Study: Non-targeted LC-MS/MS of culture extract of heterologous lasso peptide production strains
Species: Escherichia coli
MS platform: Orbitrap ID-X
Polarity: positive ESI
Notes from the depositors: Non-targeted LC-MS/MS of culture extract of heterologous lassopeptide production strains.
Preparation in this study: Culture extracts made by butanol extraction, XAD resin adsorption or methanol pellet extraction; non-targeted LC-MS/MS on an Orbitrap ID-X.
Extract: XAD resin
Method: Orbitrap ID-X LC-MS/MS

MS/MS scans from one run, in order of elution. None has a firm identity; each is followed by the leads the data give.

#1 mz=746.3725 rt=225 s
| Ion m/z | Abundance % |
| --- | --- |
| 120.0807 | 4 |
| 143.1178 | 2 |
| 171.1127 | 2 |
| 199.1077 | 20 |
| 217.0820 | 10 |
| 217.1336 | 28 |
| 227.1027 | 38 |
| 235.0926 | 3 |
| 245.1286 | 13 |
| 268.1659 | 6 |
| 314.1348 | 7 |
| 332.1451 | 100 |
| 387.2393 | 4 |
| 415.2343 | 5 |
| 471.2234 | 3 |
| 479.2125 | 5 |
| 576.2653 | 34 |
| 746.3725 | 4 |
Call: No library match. Formula candidates: C34H56N3O15+ (100% of fragment height).

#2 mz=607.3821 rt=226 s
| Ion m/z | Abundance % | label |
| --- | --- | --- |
| 86.0963 | 6 | C5H12N+ |
| 116.0705 | 8 | C5H10NO2+ |
| 136.0757 | 2 |  |
| 169.1336 | 38 | C9H17N2O+ |
| 171.1489 | 2 |  |
| 197.1285 | 47 | C10H17N2O2+ |
| 213.1235 | 100 | C10H17N2O3+ |
| 296.1973 | 55 | C15H26N3O3+ |
| 312.1922 | 4 | C15H26N3O4+ |
| 367.2702 | 12 |  |
| 395.2657 | 28 | C20H35N4O4+ |
| 492.3177 | 2 |  |
| 607.3746 | 2 | precursor |
Call: [M+H]+ of C30H50N6O7; a weak lead is CC(C)C(NC(=O)C1CCCN1)C(=O)NC(C(=O)NC(C(=O)N1CCCC1C(=O)N1CCCC1C(=O)O)C(C)C)C(C)C or something close to it. Class: Polypeptides.
Possible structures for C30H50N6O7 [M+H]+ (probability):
- CC(C)C(NC(=O)C1CCCN1)C(=O)NC(C(=O)NC(C(=O)N1CCCC1C(=O)N1CCCC1C(=O)O)C(C)C)C(C)C (0.64)
- CC(C)C(N)C(=O)N1CCCC1C(=O)NC(C(=O)NC(C(=O)N1CCCC1C(=O)N1CCCC1C(=O)O)C(C)C)C(C)C (in silico) (0.04)
- not listed (0.32)

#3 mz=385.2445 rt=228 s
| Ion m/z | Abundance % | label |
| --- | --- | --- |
| 70.0650 | 85 | C4H8N+ |
| 72.0807 | 7 | C4H10N+ |
| 74.0600 | 5 | C3H8NO+ |
| 84.0444 | 6 | C4H6NO+ |
| 84.0806 | 6 | C5H10N+ |
| 86.0963 | 27 | C5H12N+ |
| 87.0439 | 9 | C4H7O2+ |
| 89.0596 | 100 |  |
| 98.0601 | 3 |  |
| 102.0550 | 3 |  |
| 110.0712 | 4 | C5H8N3+ |
| 116.0706 | 4 |  |
| 120.0658 | 3 |  |
| 120.0810 | 4 |  |
| 129.1024 | 5 | C6H13N2O+ |
| 133.0861 | 42 |  |
| 143.1181 | 6 | C7H15N2O+ |
| 169.1343 | 3 |  |
| 177.1129 | 6 |  |
| 183.1496 | 6 | C10H19N2O+ |
| 187.1448 | 5 | C9H19N2O2+ |
| 215.1398 | 34 | C10H19N2O3+ |
Call: Likely formula C18H32N4O5 ([M+H]+, ion C18H33N4O5+). This scan alone may not settle the call.

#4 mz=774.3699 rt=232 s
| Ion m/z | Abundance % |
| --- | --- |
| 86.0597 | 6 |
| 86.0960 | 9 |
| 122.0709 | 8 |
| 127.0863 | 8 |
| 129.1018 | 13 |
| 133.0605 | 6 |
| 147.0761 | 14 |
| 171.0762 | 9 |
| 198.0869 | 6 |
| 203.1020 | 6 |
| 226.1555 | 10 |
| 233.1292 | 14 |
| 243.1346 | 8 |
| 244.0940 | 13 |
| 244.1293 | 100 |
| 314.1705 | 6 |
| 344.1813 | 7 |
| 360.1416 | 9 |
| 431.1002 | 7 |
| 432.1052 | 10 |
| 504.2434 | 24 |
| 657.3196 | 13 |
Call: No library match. Formula: undetermined. Low-mass fragments fit 171.0762 C7H11N2O3+, 147.0761 C5H11N2O3+, 122.0709 C6H8N3+, 86.0960 C5H12N+, 86.0597 C4H8NO+.

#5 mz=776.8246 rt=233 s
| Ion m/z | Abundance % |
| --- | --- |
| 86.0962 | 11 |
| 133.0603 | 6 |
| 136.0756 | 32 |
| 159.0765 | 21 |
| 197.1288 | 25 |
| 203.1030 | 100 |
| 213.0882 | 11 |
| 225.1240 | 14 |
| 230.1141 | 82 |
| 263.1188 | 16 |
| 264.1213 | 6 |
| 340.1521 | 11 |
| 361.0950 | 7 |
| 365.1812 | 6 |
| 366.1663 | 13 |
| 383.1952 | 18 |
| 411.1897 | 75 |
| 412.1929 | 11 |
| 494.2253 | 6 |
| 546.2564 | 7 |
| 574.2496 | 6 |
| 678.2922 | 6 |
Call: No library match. Formula: undetermined. Low-mass fragments fit 159.0765 C6H11N2O3+, 136.0756 C8H10NO+, 86.0962 C5H12N+.

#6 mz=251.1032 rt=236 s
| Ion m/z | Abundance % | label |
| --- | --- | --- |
| 57.0334 | 41 | C3H5O+ |
| 70.0650 | 3 |  |
| 78.0464 | 2 |  |
| 83.0604 | 2 |  |
| 86.0964 | 5 |  |
| 95.0604 | 6 | C5H7N2+ |
| 110.0712 | 61 |  |
| 119.0730 | 22 | C8H9N+• |
| 130.0652 | 19 | C9H8N+ |
| 131.0494 | 2 |  |
| 131.0730 | 100 | C9H9N+• |
| 132.0570 | 16 | C9H8O+• |
| 148.0638 | 2 |  |
| 160.0633 | 17 | C9H8N2O+• |
| 165.0662 | 95 | C8H9N2O2+ (C4H6O2 lost) |
| 177.0663 | 36 | C9H9N2O2+ (C3H6O2 lost) |
| 178.1342 | 10 |  |
| 187.0995 | 3 |  |
| 195.0769 | 27 | C9H11N2O3+ (C3H4O lost) |
| 223.1573 | 3 |  |
| 251.1023 | 3 | precursor |
Call: Likely formula C12H14N2O4 ([M+H]+, ion C12H15N2O4+). Class: Benzene and substituted derivatives.
Possible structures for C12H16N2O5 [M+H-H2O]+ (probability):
- Corynecin II, CCC(=O)NC(CO)C(O)c1ccc([N+](=O)[O-])cc1 (0.11)
- not listed (0.89)

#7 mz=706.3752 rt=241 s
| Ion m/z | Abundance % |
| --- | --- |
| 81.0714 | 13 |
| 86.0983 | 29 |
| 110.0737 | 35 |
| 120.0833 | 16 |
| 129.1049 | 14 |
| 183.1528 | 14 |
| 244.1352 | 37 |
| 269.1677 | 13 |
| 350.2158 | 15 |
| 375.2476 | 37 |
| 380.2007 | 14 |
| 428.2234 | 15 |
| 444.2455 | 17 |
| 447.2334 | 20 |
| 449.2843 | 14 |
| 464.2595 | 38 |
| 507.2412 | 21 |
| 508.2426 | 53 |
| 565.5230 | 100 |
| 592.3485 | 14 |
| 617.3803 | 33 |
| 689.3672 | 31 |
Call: Composition C31H53N7NaO10+; not identified further. Another ion of the same compound would help confirm this.

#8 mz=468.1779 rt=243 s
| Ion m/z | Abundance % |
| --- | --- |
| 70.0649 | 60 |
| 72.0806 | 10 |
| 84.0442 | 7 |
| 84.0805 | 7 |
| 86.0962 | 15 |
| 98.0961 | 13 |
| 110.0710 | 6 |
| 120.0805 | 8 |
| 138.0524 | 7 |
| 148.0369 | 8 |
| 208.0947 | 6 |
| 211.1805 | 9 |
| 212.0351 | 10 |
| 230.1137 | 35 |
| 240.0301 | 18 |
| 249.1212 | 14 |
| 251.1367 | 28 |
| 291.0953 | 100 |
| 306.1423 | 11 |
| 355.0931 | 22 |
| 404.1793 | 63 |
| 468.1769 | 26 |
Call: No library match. Formula candidates: C19H31N3NaO7S+ (100% of fragment height). Low-mass fragments fit 120.0805 C8H10N+, 110.0710 C5H8N3+, 98.0961 C6H12N+, 86.0962 C5H12N+, 84.0805 C5H10N+, 84.0442 C4H6NO+, 72.0806 C4H10N+, 70.0649 C4H8N+.
